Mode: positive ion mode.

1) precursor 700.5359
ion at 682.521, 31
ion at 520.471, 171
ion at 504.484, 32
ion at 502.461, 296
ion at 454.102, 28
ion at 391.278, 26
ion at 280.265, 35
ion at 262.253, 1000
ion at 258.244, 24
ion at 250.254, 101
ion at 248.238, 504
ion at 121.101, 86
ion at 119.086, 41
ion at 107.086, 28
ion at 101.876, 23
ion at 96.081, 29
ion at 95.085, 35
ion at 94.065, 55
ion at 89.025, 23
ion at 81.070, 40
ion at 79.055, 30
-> Probably HexCer 33:2;O3, C39H73NO9, as [M+H]+. (p = 0.87). RT = 6.1 min

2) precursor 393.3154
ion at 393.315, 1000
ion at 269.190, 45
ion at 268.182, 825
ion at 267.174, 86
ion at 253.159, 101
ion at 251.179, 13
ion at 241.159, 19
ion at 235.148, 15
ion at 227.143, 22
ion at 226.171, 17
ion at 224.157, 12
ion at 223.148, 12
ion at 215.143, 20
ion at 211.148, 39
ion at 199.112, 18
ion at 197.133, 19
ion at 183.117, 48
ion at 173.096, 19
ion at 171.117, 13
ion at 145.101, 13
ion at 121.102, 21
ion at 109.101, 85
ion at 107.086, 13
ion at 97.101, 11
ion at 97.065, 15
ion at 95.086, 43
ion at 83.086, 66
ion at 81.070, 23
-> Tentatively Ergosta-4,6,8(14),22-tetraen-3-one, CC(C)C(C)C=CC(C)C1CCC2=C3C=CC4=CC(=O)CCC4(C)C3CCC21C (C28H40O, [M+H]+). (p = 0.65). RT = 6.5 min.
Chance of each structure for C28H40O [M+H]+: Ergosta-4,6,8(14),22-tetraen-3-one, CC(C)C(C)C=CC(C)C1CCC2=C3C=CC4=CC(=O)CCC4(C)C3CCC21C 0.65 | none of these 0.35

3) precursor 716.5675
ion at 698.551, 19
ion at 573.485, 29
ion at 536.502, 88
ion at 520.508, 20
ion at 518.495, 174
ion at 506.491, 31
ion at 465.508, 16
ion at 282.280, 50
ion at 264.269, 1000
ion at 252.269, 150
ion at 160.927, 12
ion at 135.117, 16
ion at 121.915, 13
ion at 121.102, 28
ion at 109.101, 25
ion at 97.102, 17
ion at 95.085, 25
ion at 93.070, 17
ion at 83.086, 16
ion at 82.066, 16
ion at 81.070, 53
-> Probably HexCer 34:1;O3, C40H77NO9, as [M+H]+. (p = 0.71). RT = 6.6 min

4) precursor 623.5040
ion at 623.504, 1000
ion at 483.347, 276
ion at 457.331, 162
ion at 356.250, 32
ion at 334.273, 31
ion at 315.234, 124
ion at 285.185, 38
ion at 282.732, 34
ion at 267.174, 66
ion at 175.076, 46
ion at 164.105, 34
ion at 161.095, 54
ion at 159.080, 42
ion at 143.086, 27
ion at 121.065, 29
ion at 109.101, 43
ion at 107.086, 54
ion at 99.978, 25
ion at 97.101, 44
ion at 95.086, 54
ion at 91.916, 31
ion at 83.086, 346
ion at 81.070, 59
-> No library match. Tentative formulas, best first: C41H67O4+, score 0.81. If right, neutral C41H66O4, [M+H]+. By mass alone: 107.086 C8H11+, 97.101 C7H13+, 95.086 C7H11+, 83.086 C6H11+, 81.070 C6H9+. RT = 7.5 min

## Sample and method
Sample origin: Cucumis melo
Instrument: Q Exactive
Treatment: Bacillus FZB42
Material: root
Dataset: bacterized plants
Keywords: Bacterized plants
MassIVE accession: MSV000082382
